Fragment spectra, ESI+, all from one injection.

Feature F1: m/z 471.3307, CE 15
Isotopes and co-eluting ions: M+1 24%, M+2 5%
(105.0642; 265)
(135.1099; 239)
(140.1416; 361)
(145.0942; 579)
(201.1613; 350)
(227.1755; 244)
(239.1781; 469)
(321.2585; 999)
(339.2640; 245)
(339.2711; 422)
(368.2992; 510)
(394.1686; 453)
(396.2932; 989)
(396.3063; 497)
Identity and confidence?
Formula: undetermined. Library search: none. RT = 9.6 min

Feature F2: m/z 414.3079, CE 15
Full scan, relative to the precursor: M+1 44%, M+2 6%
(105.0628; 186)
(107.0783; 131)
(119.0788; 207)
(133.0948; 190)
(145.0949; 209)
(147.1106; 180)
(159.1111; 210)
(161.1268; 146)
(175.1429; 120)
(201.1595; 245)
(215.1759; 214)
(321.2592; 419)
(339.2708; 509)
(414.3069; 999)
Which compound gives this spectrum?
Formula: undetermined. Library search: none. RT = 10.0 min

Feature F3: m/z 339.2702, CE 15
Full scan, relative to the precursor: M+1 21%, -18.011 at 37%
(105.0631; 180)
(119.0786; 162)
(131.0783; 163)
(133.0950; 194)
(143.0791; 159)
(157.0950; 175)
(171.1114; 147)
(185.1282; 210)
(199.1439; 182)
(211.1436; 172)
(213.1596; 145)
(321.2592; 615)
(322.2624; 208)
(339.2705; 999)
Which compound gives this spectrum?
Precursor loses H2O to 321.2592. Formula: undetermined. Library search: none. RT = 9.9 min

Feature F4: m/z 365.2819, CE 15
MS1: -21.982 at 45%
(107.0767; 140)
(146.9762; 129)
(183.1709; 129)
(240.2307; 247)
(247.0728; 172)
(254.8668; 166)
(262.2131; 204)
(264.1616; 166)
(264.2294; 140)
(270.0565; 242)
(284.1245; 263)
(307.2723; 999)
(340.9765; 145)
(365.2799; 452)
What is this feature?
Formula: undetermined. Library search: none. RT = 9.8 min

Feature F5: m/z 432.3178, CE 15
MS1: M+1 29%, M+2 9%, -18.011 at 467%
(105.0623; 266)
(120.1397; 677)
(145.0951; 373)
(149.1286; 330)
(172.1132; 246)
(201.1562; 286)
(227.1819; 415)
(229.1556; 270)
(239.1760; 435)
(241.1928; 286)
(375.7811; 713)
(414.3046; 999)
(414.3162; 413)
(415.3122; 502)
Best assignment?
Precursor loses H2O to 414.3046. Formula: undetermined. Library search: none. RT = 9.2 min

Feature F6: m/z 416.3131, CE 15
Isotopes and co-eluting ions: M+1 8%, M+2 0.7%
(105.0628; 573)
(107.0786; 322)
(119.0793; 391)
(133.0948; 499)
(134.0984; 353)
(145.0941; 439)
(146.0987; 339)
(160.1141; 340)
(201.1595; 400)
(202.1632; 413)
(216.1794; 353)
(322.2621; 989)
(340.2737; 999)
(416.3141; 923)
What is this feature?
Formula: undetermined. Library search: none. RT = 9.9 min

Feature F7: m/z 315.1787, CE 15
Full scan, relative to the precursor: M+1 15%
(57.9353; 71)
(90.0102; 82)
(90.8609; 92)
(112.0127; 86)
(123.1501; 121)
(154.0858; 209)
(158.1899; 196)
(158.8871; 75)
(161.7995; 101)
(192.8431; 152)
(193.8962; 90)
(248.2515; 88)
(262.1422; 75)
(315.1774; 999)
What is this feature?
Formula: undetermined. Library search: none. RT = 8.8 min

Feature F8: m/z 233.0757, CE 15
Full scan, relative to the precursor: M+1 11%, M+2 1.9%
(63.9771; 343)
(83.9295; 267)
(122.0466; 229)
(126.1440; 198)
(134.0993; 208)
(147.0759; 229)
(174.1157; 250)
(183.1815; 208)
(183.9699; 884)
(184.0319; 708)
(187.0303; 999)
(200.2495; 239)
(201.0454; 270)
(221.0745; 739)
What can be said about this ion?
Precursor loses C3H2O3 to 147.0759. Formula: undetermined. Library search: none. RT = 8.4 min

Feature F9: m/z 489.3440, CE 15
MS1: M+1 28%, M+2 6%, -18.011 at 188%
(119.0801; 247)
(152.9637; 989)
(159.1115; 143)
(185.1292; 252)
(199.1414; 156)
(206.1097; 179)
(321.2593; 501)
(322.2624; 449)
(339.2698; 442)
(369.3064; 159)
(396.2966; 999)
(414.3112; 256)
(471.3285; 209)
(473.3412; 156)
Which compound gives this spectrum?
Precursor loses H2O to 471.3285, C2H5NO2 to 414.3112. Formula: undetermined. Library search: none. RT = 9.6 min

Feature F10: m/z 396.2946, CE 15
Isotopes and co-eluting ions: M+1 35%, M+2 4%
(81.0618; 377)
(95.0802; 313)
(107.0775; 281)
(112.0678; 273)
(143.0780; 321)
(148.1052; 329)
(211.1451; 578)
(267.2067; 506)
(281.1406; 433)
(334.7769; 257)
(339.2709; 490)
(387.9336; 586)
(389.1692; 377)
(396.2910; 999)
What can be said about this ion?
Formula: undetermined. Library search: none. RT = 9.6 min

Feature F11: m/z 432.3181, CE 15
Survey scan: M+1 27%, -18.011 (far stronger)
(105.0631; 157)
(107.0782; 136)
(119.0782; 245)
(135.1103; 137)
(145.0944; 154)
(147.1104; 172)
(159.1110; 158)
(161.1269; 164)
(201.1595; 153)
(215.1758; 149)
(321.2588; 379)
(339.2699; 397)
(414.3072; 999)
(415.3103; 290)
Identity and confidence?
Precursor loses H2O to 414.3072. Formula: undetermined. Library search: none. RT = 10.0 min

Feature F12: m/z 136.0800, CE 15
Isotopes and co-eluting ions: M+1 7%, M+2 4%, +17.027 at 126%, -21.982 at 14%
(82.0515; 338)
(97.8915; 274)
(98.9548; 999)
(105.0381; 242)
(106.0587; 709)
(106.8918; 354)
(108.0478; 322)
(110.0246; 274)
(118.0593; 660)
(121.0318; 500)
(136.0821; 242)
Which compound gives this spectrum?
Precursor loses C2H4 to 108.0478, CH5N to 105.0381. Formula: undetermined. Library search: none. RT = 14.1 min

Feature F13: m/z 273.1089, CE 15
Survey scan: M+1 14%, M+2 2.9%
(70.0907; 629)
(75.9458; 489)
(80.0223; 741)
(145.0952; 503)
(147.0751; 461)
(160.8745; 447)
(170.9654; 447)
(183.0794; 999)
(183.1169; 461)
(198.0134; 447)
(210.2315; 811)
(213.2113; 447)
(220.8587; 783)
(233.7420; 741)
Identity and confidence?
Formula: undetermined. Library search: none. RT = 11.3 min

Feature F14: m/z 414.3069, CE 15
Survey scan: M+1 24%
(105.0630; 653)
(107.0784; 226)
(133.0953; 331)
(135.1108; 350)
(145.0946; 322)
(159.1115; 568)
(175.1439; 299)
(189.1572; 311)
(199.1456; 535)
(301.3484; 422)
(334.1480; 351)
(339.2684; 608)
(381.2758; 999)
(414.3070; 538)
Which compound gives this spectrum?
Formula: undetermined. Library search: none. RT = 9.2 min

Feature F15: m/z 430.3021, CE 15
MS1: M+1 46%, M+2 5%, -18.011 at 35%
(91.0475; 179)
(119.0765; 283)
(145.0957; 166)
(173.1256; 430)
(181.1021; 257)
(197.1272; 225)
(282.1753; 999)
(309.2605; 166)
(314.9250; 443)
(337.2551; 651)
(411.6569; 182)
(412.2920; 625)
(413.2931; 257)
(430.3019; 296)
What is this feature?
Precursor loses H2O to 412.2920. Formula: undetermined. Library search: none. RT = 8.9 min

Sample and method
Mass spectrometer: Waters SYNAPT G2-S
